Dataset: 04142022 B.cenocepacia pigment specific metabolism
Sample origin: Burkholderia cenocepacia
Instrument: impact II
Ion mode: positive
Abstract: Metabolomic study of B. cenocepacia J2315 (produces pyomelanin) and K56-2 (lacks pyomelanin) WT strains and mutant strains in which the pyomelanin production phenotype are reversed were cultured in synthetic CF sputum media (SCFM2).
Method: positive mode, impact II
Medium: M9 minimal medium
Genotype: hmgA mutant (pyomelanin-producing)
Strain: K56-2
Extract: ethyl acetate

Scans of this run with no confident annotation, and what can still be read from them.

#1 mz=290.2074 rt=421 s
173.1409, 999; 260.2086, 768; 102.0548, 733 [C4H8NO2+ loss of C9H20N2O2]; 205.1305, 351; 112.0755, 272 [C6H10NO+ loss of C7H18N2O3];
261.0979, 241; 88.0757, 238 [C4H10NO+]; 243.2068, 216; 123.0658, 207 [C4H11O4+ loss of C9H17N3]; 84.0806, 189 [C5H10N+];
116.0707, 186 [C5H10NO2+ loss of C8H18N2O2]; 84.0444, 182 [C4H6NO+]; 126.0913, 155 [C7H12NO+ loss of C6H16N2O3]; 275.1147, 140; 245.1038, 133;
230.1149, 131; 174.1444, 124; 261.2112, 124; 125.0965, 120 [C8H13O+ loss of C5H15N3O3]; 257.1042, 110;
98.0601, 109 [C5H8NO+ loss of C8H20N2O3]; 113.0829, 103; 73.0519, 101; 233.1022, 79; 202.1086, 73;
81.0703, 70 [C6H9+]; 145.0492, 70 [C6H9O4+ loss of C7H19N3]; 109.0651, 69 [C7H9O+ loss of C6H19N3O3]
-> Likely formula C13H27N3O4 ([M+H]+, ion C13H28N3O4+).

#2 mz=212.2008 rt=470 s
212.2009, 999 [C13H26NO+ (precursor)]; 144.1380, 517 [C8H18NO+ loss of C5H8]; 127.1117, 489 [C8H15O+ loss of C5H11N]; 156.1381, 274 [C9H18NO+ loss of C4H8]; 88.0760, 87 [C4H10NO+ loss of C9H16];
102.0912, 67 [C5H12NO+ loss of C8H14]; 169.0751, 61; 193.0757, 58; 109.1003, 49 [C8H13+ loss of C5H13NO]; 86.0969, 42 [C5H12N+ loss of C8H14O];
128.1155, 42
-> Likely formula C13H25NO ([M+H]+, ion C13H26NO+).
Chance of each structure for C13H25NO [M+H]+: C=CCCCNC(=O)CCCCCCC (in silico) 12% | 1-(2-methylpyrrolidin-1-yl)octan-1-one, CCCCCCCC(=O)N1CCCC1C 4% | not listed 84%

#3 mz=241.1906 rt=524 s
99.0915, 999 [C5H11N2+ loss of C8H14O2]; 125.0961, 452 [C8H13O+ loss of C5H12N2O]; 224.1886, 318; 83.0728, 275; 82.0647, 212 [C5H8N+ loss of C8H17NO2];
100.0984, 191; 226.2045, 146; 100.0763, 122 [C5H10NO+ loss of C8H15NO]; 119.0486, 111 [C8H7O+ loss of C5H18N2O]; 225.1950, 95;
85.0755, 83; 223.1774, 68; 205.1715, 65; 207.1842, 57; 81.0698, 53 [C6H9+ loss of C7H16N2O2];
95.0855, 52 [C7H11+ loss of C6H14N2O2]; 72.0807, 48 [C4H10N+ loss of C9H15NO2]
-> Likely formula C13H24N2O2 ([M+H]+, ion C13H25N2O2+).

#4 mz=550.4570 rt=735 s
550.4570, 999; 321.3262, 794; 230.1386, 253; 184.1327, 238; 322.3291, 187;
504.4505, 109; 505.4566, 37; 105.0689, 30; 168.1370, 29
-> Losses from the precursor: CH2O2 to 504.4505. Candidate ion formulas, none certain: C32H60N3O4+ 0.17. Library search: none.

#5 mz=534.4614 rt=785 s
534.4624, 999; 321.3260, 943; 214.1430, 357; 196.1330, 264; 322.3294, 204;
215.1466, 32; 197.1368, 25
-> Candidate ion formulas, none certain: C32H60N3O3+ 0.46. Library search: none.

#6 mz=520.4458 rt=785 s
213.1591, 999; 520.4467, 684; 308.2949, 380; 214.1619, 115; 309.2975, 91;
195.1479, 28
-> Candidate ion formulas, none certain: C31H58N3O3+ 0.51. If right, neutral C31H57N3O3, [M+H]+. If C31H58N3O3+: main product ions: 308.2949 C20H38NO+, 213.1591 C11H21N2O2+. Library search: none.

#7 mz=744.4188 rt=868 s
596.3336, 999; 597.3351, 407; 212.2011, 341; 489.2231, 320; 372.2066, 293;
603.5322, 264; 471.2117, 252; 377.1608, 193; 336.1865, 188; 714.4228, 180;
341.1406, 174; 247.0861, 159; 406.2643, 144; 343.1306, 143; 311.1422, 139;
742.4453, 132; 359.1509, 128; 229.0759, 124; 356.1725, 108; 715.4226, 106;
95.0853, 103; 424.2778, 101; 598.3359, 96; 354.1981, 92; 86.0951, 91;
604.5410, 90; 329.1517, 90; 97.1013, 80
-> Small ions: 97.1013 C7H13+, 95.0853 C7H11+. No confident formula. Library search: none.

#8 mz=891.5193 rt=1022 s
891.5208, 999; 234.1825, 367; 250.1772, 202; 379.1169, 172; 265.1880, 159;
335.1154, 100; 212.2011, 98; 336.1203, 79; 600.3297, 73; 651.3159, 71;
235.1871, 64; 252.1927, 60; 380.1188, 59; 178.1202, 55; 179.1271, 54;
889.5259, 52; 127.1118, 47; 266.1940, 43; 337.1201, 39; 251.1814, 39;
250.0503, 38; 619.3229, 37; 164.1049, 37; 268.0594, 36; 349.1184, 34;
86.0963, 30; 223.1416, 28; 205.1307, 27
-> Small ions: 127.1118 C8H15O+, 86.0963 C5H12N+. No confident formula. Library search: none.

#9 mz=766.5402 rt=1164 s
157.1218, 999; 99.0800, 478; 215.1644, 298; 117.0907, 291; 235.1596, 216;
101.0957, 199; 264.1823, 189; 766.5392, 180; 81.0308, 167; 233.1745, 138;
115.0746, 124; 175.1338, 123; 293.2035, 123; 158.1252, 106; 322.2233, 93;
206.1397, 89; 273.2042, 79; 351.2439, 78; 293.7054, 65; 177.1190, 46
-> Small ions: 157.1218 C9H17O2+, 117.0907 C6H13O2+, 101.0957 C6H13O+. No confident formula. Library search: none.

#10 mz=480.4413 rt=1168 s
212.2004, 999 [C13H26NO+]; 230.2108, 455 [C13H28NO2+]; 127.1112, 256 [C8H15O+]; 144.1376, 199 [C8H18NO+]; 86.0965, 175 [C5H12N+];
213.2043, 133; 104.1073, 105 [C5H14NO+]; 156.1389, 57; 231.2144, 50
-> [M+H]+ of C30H57NO3; a weak lead is [6-[[(Z)-docos-13-enyl]amino]-6-oxohexyl] acetate, CCCCCCCCC=CCCCCCCCCCCCCNC(=O)CCCCCOC(C)=O or something close to it. Class: Fatty Acyls.

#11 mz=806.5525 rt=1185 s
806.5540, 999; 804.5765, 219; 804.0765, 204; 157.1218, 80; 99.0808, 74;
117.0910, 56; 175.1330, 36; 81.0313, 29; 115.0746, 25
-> Small ions: 157.1218 C9H17O2+, 117.0910 C6H13O2+, 99.0808 C6H11O+. No confident formula. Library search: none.

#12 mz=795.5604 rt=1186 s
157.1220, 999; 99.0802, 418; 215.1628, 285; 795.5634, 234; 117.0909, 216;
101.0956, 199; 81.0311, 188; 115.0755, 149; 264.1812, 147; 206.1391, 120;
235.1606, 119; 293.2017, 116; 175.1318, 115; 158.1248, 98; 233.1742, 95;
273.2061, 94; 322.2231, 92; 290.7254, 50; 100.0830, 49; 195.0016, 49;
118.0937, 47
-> Small ions: 157.1220 C9H17O2+, 117.0909 C6H13O2+, 115.0755 C6H11O2+, 99.0802 C6H11O+. No confident formula. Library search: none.

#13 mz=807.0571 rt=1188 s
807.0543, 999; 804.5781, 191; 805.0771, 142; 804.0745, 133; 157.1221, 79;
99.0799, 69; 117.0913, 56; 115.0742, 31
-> Small ions: 157.1221 C9H17O2+, 117.0913 C6H13O2+. No confident formula. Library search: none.

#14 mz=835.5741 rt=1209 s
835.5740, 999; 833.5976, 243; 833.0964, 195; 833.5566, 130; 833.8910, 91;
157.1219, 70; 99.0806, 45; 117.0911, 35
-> Small ions: 157.1219 C9H17O2+, 117.0911 C6H13O2+, 99.0806 C6H11O+. No confident formula. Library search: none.

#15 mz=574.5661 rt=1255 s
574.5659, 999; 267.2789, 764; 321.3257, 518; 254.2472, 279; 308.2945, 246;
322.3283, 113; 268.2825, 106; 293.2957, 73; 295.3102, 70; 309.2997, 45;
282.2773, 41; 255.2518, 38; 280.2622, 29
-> Candidate ion formulas, none certain: C37H72N3O+ 0.21. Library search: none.

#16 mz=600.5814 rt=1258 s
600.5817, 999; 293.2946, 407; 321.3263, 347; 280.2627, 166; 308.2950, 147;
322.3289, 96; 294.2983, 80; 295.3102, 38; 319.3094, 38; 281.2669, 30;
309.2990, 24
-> Candidate ion formulas, none certain: C39H74N3O+ 0.28. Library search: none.
